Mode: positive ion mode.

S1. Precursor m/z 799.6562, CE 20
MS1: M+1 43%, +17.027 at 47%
large, 25-100%: [184.071 [C5H15NO4P+]]
small, 0-25%: [124.998; 146.979; 151.112; 154.965; 185.076; 325.212; 359.211; 370.347 [C26H44N+]; 419.855; 464.380; 465.225; 481.156; 600.624; 604.967; 626.386; 669.668; 686.546 [C39H77NO6P+]; 724.478; 762.663; 779.068; 789.601; 797.632; 799.662 [precursor]]
Assignment: Tentatively the lipid SM 41:2;O2 (C46H91N2O6P, [M+H]+). RT = 14.4 min

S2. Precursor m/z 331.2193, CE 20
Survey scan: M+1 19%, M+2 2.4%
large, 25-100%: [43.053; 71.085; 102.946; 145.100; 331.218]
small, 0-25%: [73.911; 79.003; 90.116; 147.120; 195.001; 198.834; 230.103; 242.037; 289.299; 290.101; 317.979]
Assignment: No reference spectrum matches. No confident formula. Low-mass fragments fit 71.085 C5H11+, 43.053 C3H7+. RT = 14.4 min

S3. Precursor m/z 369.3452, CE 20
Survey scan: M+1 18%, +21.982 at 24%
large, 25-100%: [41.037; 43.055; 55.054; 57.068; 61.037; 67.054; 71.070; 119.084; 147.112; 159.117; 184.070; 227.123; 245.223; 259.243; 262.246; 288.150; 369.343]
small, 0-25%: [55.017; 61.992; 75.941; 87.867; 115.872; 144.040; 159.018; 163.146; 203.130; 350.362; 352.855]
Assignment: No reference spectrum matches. No confident formula. Low-mass fragments fit 57.068 C4H9+, 55.054 C4H7+, 55.017 C3H3O+, 43.055 C3H7+, 41.037 C3H5+. RT = 14.4 min

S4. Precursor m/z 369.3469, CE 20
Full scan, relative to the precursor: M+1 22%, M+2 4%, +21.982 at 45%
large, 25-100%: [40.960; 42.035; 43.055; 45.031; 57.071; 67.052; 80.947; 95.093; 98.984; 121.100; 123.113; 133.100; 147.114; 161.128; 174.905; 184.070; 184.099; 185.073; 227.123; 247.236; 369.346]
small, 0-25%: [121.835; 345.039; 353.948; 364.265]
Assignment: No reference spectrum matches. No confident formula. Low-mass fragments fit 57.071 C4H9+, 43.055 C3H7+, 42.035 C2H4N+. RT = 14.4 min

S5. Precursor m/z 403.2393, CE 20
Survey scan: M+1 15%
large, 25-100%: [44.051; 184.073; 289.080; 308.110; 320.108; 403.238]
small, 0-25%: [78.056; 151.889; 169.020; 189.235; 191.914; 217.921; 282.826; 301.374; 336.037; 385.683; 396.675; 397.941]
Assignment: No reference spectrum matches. No confident formula. Low-mass fragments fit 78.056 C2H8NO2+, 44.051 C2H6N+. RT = 14.4 min

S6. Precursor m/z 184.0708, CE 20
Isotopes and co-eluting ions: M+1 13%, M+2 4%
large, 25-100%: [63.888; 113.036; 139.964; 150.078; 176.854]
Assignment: Ion formula C5H15NO4P+; adduct and structure open. This scan alone may not settle the call. Some main peaks are unassigned, so the spectrum may be mixed. RT = 14.4 min

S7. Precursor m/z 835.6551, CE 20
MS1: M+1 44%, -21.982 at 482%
large, 25-100%: [57.068 [C4H9+]; 146.978; 184.070; 577.508; 633.629; 650.575; 652.602; 653.601; 777.584 [C43H83N2NaO6P+ (loss of C4H10)]; 816.531; 827.509; 833.577; 835.652 [precursor]]
small, 0-25%: [240.042; 466.278; 506.356; 605.546; 606.546; 646.504; 650.511; 651.529; 654.597; 655.601; 722.575; 775.297; 779.578; 788.085; 808.566]
Assignment: Tentative composition C47H93N2NaO6P+. This scan alone may not settle the call. RT = 14.4 min

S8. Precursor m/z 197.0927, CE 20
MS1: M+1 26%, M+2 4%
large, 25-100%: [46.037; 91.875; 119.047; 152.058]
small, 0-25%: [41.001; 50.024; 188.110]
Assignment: Tentative composition C14H13O+. This scan alone may not settle the call. Some main peaks are unassigned, so the spectrum may be mixed. RT = 14.4 min

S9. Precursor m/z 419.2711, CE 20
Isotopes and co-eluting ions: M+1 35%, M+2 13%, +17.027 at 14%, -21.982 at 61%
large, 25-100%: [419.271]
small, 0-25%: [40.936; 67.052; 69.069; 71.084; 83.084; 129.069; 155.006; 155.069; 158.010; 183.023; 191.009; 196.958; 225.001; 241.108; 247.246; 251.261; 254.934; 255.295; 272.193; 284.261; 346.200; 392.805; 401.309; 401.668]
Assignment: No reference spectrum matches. No confident formula. Low-mass fragments fit 83.084 C6H11+, 71.084 C5H11+, 69.069 C5H9+. RT = 14.4 min

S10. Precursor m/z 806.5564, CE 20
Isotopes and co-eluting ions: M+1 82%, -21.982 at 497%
large, 25-100%: [146.980; 184.071 [C5H15NO4P+]; 625.503; 626.583; 804.538; 806.557 [precursor]]
small, 0-25%: [69.067; 206.051; 258.103; 261.984; 309.190; 333.204 [C20H29O4+]; 339.184; 369.352 [C27H45+]; 467.243; 483.075; 490.238; 523.269; 601.513; 602.397; 603.518; 603.562; 623.480; 624.487; 625.564; 761.474; 783.568; 796.471]
Assignment: Tentatively the lipid PC 38:6 (C46H80NO8P, [M+H]+). This scan alone may not settle the call. RT = 14.4 min

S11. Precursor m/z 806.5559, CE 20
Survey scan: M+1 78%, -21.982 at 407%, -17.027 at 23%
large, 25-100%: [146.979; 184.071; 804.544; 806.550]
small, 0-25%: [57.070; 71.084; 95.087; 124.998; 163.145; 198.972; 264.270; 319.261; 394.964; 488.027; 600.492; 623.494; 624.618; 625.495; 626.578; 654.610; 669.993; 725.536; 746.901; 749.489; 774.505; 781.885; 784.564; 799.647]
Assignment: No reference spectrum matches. No confident formula. Low-mass fragments fit 95.087 C7H11+, 71.084 C5H11+, 57.070 C4H9+. RT = 14.4 min

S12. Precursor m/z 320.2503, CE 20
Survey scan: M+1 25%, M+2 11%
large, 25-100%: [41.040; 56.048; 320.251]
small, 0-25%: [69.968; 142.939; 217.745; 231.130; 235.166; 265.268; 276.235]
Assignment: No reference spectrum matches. No confident formula. Low-mass fragments fit 56.048 C3H6N+, 41.040 C3H5+. RT = 14.4 min

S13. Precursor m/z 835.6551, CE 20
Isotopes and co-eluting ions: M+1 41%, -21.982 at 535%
large, 25-100%: [184.070; 652.592; 653.590; 654.593; 835.654 [precursor]]
small, 0-25%: [44.048 [C2H6N+]; 146.980; 203.065; 342.303; 356.194; 421.258; 542.480; 569.498; 630.609; 650.584; 650.651; 651.577; 652.622; 654.497; 671.141; 721.572; 747.486; 776.578; 778.500; 827.531; 832.583; 833.576; 833.635]
Assignment: Tentative composition C47H93N2NaO6P+. This scan alone may not settle the call. RT = 14.4 min

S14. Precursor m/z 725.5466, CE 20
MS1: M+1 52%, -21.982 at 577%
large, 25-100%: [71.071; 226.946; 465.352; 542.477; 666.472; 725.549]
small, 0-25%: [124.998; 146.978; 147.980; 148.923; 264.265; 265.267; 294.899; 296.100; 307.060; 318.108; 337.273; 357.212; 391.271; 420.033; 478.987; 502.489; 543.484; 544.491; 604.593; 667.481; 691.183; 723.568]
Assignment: Tentative composition C41H78N2O6P+. This scan alone may not settle the call. RT = 14.4 min

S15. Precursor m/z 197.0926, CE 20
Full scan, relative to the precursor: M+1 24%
large, 25-100%: [51.023 [C4H3+]; 53.038 [C4H5+]; 84.929]
small, 0-25%: [149.140; 163.987; 171.165; 171.219]
Assignment: C14H13O+; most likely C14H12O as [M+H]+. No structure assigned. This scan alone may not settle the call. RT = 14.4 min.
Chance of each structure for C14H12O [M+H]+: 0.28 stilbene oxide, c1ccc(C2OC2c2ccccc2)cc1; 0.05 1,2-Diphenylethanone, O=C(Cc1ccccc1)c1ccccc1; 0.03 4-Methylbenzophenone, Cc1ccc(C(=O)c2ccccc2)cc1; 0.64 something else

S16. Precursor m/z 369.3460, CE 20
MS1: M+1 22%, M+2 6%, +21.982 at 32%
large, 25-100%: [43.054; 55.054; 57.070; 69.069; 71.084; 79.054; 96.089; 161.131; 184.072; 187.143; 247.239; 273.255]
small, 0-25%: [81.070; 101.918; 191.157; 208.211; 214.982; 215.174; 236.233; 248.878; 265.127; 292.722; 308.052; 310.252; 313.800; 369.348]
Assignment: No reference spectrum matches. No confident formula. Low-mass fragments fit 81.070 C6H9+, 71.084 C5H11+, 69.069 C5H9+, 57.070 C4H9+, 55.054 C4H7+, 43.054 C3H7+. RT = 14.4 min

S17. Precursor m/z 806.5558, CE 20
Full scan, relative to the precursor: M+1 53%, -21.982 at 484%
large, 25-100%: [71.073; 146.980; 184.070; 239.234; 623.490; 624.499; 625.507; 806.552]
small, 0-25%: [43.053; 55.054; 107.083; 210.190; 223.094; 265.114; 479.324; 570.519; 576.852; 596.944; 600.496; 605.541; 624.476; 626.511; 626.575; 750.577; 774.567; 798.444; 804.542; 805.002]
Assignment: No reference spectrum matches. No confident formula. Low-mass fragments fit 55.054 C4H7+, 43.053 C3H7+. RT = 14.4 min

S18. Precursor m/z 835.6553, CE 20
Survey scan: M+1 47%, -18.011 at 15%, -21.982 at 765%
large, 25-100%: [87.097; 146.982; 162.041; 162.956; 184.072; 186.012; 209.130; 630.610; 650.564; 651.526; 652.587; 653.590; 776.581 [C44H84NNaO6P+ (loss of C3H9N)]; 835.659 [precursor]]
small, 0-25%: [124.996; 166.060; 343.060; 459.717; 579.534; 581.587; 609.129; 627.587; 650.526; 651.584; 652.621; 776.574; 777.589 [C43H83N2NaO6P+ (loss of C4H10)]; 833.634]
Assignment: Tentative composition C47H93N2NaO6P+. This scan alone may not settle the call. RT = 14.4 min

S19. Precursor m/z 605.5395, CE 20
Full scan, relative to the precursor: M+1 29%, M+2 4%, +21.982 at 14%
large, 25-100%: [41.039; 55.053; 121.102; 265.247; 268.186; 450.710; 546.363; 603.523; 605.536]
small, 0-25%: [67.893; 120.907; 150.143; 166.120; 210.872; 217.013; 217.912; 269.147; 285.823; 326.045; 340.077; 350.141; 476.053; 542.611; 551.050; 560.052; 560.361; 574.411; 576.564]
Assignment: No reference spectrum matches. No confident formula. Low-mass fragments fit 121.102 C9H13+, 55.053 C4H7+, 41.039 C3H5+. RT = 14.4 min

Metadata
Organism: Homo sapiens
MS platform: Bruker TIMS tof MS
Extract: FASP filtrate
Material: urine
Sample metadata: factor: Metabolite peak Area; sample source: Urine; chromatography: Reversed phase; Bruker Intensity Solo 1.8 C18-2 (2.1 × 100 mm 1.8 μm 90 Å)
Dataset: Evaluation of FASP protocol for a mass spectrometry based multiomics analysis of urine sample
